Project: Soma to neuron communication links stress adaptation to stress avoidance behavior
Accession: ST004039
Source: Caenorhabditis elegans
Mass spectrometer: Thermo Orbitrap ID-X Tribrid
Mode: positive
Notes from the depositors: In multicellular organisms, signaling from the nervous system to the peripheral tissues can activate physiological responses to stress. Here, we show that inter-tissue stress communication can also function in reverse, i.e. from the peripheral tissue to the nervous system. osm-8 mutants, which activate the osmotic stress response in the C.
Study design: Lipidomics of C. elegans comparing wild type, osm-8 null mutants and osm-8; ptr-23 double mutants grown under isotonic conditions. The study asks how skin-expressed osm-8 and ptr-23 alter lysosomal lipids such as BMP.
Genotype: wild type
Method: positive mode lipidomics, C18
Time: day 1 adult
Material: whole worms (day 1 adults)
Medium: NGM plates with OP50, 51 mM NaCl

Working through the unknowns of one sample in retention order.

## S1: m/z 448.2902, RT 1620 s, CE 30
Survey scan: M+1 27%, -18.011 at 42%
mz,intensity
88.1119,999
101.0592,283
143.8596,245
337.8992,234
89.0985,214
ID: The ion is C22H42NO8+. A better scan would help confirm this. (p = 0.91).
Peak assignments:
  101.0592 C5H9O2+

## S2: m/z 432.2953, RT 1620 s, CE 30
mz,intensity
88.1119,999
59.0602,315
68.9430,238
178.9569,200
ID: Tentative composition C22H42NO7+. A better scan would help confirm this. (p = 0.71) The spectrum may be mixed.
Peak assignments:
  88.1119 C5H14N+

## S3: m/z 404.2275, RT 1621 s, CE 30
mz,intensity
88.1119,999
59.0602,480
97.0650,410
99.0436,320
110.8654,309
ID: Tentative composition C19H34NO8+. This ion alone may not settle the call. (p = 0.81) The spectrum may be mixed.
Peak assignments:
  88.1119 C5H14N+
  97.0650 C6H9O+
  99.0436 C5H7O2+
